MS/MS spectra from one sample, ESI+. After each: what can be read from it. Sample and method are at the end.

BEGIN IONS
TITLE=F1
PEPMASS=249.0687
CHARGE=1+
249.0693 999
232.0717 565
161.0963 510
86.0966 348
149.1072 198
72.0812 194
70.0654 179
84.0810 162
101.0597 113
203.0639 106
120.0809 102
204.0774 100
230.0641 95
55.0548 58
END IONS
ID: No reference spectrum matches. Formula: undetermined. Precursor loses CH2O2 to 203.0639. By mass alone: 120.0809 C8H10N+, 84.0810 C5H10N+, 70.0654 C4H8N+, 55.0548 C4H7+. Often a marker: 120.0809 (phenylalanine immonium), 84.0810 (lysine or pipecolate immonium), 70.0654 (proline immonium); isomers are possible. Eluted at 1.0 min.

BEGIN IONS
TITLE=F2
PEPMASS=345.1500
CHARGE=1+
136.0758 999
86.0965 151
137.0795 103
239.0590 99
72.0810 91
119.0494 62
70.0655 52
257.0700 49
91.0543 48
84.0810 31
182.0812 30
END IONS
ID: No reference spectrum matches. Formula: undetermined. By mass alone: 86.0965 C5H12N+, 72.0810 C4H10N+, 70.0655 C4H8N+. Often a marker: 86.0965 (leucine or isoleucine immonium); isomers are possible. Eluted at 1.1 min.

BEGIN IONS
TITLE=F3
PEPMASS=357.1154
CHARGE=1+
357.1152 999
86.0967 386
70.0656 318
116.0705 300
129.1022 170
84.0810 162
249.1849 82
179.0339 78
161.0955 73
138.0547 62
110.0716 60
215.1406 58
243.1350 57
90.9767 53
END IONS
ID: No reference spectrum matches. Formula: undetermined. By mass alone: 116.0705 C5H10NO2+, 86.0967 C5H12N+, 84.0810 C5H10N+, 70.0656 C4H8N+. Often a marker: 86.0967 (leucine or isoleucine immonium), 84.0810 (lysine or pipecolate immonium), 70.0656 (proline immonium); isomers are possible. Eluted at 1.1 min.

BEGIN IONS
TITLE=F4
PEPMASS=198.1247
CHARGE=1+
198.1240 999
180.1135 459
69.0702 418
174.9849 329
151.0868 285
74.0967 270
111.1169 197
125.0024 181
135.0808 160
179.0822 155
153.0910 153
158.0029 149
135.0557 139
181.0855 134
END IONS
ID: Tentative composition C9H16N3O2+. This scan alone may not settle the call. Eluted at 1.1 min.

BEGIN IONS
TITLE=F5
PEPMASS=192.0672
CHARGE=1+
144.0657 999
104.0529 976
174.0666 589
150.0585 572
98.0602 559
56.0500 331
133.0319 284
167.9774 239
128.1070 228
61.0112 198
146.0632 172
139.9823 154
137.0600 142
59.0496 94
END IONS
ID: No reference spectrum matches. Formula: undetermined. By mass alone: 144.0657 C6H10NO3+, 59.0496 C3H7O+, 56.0500 C3H6N+. Eluted at 1.1 min.

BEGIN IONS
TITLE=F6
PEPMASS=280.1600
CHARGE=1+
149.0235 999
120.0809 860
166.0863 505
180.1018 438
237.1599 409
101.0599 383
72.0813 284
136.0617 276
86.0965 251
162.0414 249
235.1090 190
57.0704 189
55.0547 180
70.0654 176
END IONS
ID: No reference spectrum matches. Formula: undetermined. By mass alone: 72.0813 C4H10N+, 70.0654 C4H8N+, 57.0704 C4H9+, 55.0547 C4H7+. Often a marker: 70.0654 (proline immonium); isomers are possible. Eluted at 1.1 min.

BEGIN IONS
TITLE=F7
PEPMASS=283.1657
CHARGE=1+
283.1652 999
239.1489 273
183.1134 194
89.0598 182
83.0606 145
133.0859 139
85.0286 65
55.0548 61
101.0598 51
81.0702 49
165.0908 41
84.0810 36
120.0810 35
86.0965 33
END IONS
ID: Tentative composition C14H23N2O4+. This scan alone may not settle the call. Eluted at 1.1 min.

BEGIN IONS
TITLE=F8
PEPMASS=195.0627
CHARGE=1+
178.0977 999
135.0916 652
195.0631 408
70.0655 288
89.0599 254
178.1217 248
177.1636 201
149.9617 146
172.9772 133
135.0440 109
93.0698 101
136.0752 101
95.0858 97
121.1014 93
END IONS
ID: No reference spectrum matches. Formula: undetermined. By mass alone: 95.0858 C7H11+, 93.0698 C7H9+, 89.0599 C4H9O2+. Often a marker: 89.0599 (polyethylene glycol unit); isomers are possible. Eluted at 1.1 min.

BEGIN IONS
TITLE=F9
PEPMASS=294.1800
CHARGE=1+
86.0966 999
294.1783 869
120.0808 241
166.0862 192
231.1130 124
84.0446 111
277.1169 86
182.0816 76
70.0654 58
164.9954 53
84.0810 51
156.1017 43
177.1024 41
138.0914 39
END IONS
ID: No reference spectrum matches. Formula: undetermined. By mass alone: 120.0808 C8H10N+, 86.0966 C5H12N+, 84.0810 C5H10N+, 84.0446 C4H6NO+, 70.0654 C4H8N+. Often a marker: 120.0808 (phenylalanine immonium), 86.0966 (leucine or isoleucine immonium); isomers are possible. Eluted at 1.1 min.

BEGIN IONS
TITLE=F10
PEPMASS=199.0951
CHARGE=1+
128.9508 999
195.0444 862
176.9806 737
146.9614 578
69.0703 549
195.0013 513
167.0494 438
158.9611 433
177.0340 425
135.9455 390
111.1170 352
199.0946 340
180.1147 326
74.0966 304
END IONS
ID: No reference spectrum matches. Formula: undetermined. By mass alone: 111.1170 C8H15+, 69.0703 C5H9+. Eluted at 1.2 min.

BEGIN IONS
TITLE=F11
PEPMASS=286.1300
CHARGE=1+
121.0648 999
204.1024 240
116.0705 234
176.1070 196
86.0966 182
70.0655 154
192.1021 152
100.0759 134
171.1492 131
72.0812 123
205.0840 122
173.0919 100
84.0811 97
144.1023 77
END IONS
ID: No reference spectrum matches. Tentative formulas, best first: C13H20NO6+ (79% of fragment height). By mass alone: 144.1023 C7H14NO2+, 116.0705 C5H10NO2+, 100.0759 C5H10NO+, 86.0966 C5H12N+, 84.0811 C5H10N+, 72.0812 C4H10N+, 70.0655 C4H8N+. Often a marker: 86.0966 (leucine or isoleucine immonium), 70.0655 (proline immonium); isomers are possible. Eluted at 1.2 min.

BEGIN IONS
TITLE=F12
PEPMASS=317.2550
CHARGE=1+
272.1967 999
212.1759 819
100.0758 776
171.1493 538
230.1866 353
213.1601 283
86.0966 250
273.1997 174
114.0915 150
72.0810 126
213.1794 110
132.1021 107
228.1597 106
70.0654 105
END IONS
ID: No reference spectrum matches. Tentative formulas, best first: C15H33N4O3+ (87% of fragment height). Precursor loses C2H7N to 272.1967. By mass alone: 86.0966 C5H12N+, 72.0810 C4H10N+, 70.0654 C4H8N+. Often a marker: 86.0966 (leucine or isoleucine immonium); isomers are possible. Eluted at 1.2 min.

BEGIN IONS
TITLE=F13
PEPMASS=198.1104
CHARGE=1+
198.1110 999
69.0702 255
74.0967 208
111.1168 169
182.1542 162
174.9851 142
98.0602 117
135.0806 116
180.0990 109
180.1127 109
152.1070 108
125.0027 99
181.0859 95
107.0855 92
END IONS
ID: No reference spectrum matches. Formula: undetermined. Precursor loses H2O to 180.0990. By mass alone: 74.0967 C4H12N+, 69.0702 C5H9+. Eluted at 1.2 min.

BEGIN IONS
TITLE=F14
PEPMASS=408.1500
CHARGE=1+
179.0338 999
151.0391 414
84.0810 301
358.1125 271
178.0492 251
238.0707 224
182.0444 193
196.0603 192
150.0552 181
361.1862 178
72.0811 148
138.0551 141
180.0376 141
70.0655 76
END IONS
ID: Ion C16H26NO11+, likely [M+H]+ of C16H25NO11; structure open. Likely class: Organooxygen compounds. Eluted at 1.2 min.
Ranked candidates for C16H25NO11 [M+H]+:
- COC1(C(=O)O)CC(O)C(NC(C)=O)C(C(OC(C)=O)C(O)COC(C)=O)O1 (in silico), p=0.08
- COC1(C(=O)O)CC(OC(C)=O)C(NC(C)=O)C(C(O)C(O)COC(C)=O)O1, p=0.04
- none of these, p=0.88

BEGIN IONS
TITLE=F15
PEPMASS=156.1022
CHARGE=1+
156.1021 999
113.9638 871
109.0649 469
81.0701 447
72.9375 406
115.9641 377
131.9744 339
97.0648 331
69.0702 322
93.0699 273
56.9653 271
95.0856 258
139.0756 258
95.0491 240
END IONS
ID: Peaks explained: 109.0649 C7H9O+, 97.0648 C6H9O+, 81.0701 C6H9+, 69.0702 C5H9+. Ion formula C8H14NO2+; adduct and structure open. Eluted at 1.2 min.

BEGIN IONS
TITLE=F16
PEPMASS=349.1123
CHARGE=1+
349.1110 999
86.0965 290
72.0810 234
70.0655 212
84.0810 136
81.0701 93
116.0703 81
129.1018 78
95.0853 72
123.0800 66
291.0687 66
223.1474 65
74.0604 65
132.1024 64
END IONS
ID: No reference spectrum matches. Formula: undetermined. By mass alone: 116.0703 C5H10NO2+, 95.0853 C7H11+, 86.0965 C5H12N+, 84.0810 C5H10N+, 81.0701 C6H9+, 74.0604 C3H8NO+, 72.0810 C4H10N+, 70.0655 C4H8N+. Often a marker: 86.0965 (leucine or isoleucine immonium), 84.0810 (lysine or pipecolate immonium), 70.0655 (proline immonium); isomers are possible. Eluted at 1.2 min.

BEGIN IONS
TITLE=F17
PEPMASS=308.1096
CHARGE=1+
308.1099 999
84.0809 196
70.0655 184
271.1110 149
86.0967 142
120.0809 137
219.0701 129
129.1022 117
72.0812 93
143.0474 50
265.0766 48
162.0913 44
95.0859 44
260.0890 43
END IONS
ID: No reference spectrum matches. Formula: undetermined. By mass alone: 120.0809 C8H10N+, 95.0859 C7H11+, 86.0967 C5H12N+, 84.0809 C5H10N+, 72.0812 C4H10N+, 70.0655 C4H8N+. Often a marker: 120.0809 (phenylalanine immonium), 86.0967 (leucine or isoleucine immonium), 84.0809 (lysine or pipecolate immonium); isomers are possible. Eluted at 1.2 min.

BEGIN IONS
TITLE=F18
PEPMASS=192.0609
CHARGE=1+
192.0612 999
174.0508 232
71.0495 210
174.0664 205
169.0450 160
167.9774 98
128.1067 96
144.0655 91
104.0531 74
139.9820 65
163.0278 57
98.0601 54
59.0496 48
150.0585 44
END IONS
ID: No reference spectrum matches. Formula: undetermined. Precursor loses H2O to 174.0508. Eluted at 1.2 min.

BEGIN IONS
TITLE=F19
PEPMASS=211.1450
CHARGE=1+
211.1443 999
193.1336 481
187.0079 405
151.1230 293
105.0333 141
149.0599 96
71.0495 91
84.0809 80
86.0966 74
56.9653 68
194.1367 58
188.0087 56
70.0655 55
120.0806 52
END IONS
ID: Main product ions: 193.1336 C11H17N2O+, 151.1230 C9H15N2+. Tentative composition C11H19N2O2+. Eluted at 1.2 min.

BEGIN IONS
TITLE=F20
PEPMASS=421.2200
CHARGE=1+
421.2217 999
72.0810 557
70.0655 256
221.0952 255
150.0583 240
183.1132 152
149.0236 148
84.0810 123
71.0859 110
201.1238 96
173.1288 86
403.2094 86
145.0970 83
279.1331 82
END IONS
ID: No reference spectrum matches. Formula: undetermined. Precursor loses H2O to 403.2094. By mass alone: 145.0970 C6H13N2O2+, 84.0810 C5H10N+, 72.0810 C4H10N+, 71.0859 C5H11+, 70.0655 C4H8N+. Often a marker: 84.0810 (lysine or pipecolate immonium), 70.0655 (proline immonium); isomers are possible. Eluted at 1.2 min.

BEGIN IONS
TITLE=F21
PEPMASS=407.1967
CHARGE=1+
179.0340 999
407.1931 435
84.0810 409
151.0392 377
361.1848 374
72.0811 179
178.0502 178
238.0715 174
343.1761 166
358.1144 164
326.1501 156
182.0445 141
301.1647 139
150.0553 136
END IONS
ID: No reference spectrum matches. Formula: undetermined. By mass alone: 84.0810 C5H10N+, 72.0811 C4H10N+. Often a marker: 84.0810 (lysine or pipecolate immonium); isomers are possible. Eluted at 1.3 min.

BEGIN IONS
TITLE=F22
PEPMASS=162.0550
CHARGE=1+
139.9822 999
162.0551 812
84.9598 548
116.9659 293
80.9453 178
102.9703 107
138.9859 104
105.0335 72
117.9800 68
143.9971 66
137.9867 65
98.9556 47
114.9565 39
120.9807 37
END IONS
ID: Probably not a sample metabolite as such: magnesium adduct ion, MgC3H12N3OS+. Eluted at 1.3 min.

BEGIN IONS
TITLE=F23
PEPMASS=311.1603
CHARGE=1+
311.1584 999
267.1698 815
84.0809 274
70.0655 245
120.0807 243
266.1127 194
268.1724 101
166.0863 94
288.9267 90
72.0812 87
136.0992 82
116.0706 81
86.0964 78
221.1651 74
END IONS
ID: Ion C15H23N2O5+, likely [M+H]+ of C15H22N2O5; structure open. This scan alone may not settle the call. Eluted at 1.3 min.

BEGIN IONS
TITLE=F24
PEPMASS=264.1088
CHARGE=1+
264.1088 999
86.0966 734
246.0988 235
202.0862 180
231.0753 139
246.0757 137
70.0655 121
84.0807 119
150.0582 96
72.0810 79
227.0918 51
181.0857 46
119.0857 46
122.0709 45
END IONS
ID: Ion C11H14N5O3+, likely [M+H]+ of C11H13N5O3; structure open. This scan alone may not settle the call. Eluted at 1.3 min.

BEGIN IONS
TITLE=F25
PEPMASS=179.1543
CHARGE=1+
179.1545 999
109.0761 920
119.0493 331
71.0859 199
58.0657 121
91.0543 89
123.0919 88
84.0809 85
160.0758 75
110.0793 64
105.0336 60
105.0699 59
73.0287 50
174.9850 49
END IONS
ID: Fragments: 109.0761 C6H9N2+, 71.0859 C5H11+, 58.0657 C3H8N+. Tentative composition C11H19N2+. Eluted at 1.3 min.

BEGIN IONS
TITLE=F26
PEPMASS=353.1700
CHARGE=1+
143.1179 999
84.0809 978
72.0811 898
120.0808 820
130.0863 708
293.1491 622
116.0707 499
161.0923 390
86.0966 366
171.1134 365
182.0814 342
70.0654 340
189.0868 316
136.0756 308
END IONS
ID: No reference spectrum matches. Tentative formulas, best first: C17H25N2O6+ (98% of fragment height). Precursor loses C2H4O2 to 293.1491. By mass alone: 120.0808 C8H10N+, 116.0707 C5H10NO2+, 86.0966 C5H12N+, 84.0809 C5H10N+, 72.0811 C4H10N+, 70.0654 C4H8N+. Often a marker: 120.0808 (phenylalanine immonium), 86.0966 (leucine or isoleucine immonium), 84.0809 (lysine or pipecolate immonium); isomers are possible. Eluted at 1.3 min.

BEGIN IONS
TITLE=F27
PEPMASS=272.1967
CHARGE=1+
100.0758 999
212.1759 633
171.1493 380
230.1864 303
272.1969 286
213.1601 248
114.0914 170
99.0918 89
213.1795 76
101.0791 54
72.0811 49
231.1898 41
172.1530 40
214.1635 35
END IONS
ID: Assigned ions: 212.1759 C11H22N3O+, 100.0758 C5H10NO+. [M+H]+ of C13H25N3O3; best candidate, uncertain: N-[4-[3-acetamidopropyl(acetyl)amino]butyl]acetamide, CC(=O)NCCCCN(CCCNC(C)=O)C(C)=O. Likely class: Carboxylic acids and derivatives. Eluted at 1.3 min.
Ranked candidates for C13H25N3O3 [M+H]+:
- N-[4-[3-acetamidopropyl(acetyl)amino]butyl]acetamide, CC(=O)NCCCCN(CCCNC(C)=O)C(C)=O, p=0.56
- none of these, p=0.44

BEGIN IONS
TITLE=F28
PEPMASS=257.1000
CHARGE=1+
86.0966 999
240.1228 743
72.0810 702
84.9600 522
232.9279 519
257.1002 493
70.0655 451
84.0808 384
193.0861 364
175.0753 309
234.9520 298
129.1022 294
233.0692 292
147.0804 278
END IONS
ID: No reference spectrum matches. Formula: undetermined. By mass alone: 86.0966 C5H12N+, 84.0808 C5H10N+, 72.0810 C4H10N+, 70.0655 C4H8N+. Often a marker: 86.0966 (leucine or isoleucine immonium), 84.0808 (lysine or pipecolate immonium), 70.0655 (proline immonium); isomers are possible. Eluted at 1.3 min.

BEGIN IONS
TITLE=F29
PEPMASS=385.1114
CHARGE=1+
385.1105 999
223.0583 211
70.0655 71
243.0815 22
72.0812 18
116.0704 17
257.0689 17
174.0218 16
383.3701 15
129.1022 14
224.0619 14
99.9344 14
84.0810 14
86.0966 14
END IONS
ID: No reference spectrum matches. Tentative formulas, best first: C11H22N4O9P+ (84% of fragment height). Precursor loses C6H10O5 to 223.0583. By mass alone: 116.0704 C5H10NO2+, 86.0966 C5H12N+, 84.0810 C5H10N+, 72.0812 C4H10N+, 70.0655 C4H8N+. Often a marker: 70.0655 (proline immonium); isomers are possible. Eluted at 1.3 min.

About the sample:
Species: Rattus norvegicus
Mass spectrometer: Q Exactive
Study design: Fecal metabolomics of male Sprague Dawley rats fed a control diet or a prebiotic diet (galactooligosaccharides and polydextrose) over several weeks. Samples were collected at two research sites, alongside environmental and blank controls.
Material: feces
Dataset: ONR RatStudy
Accession: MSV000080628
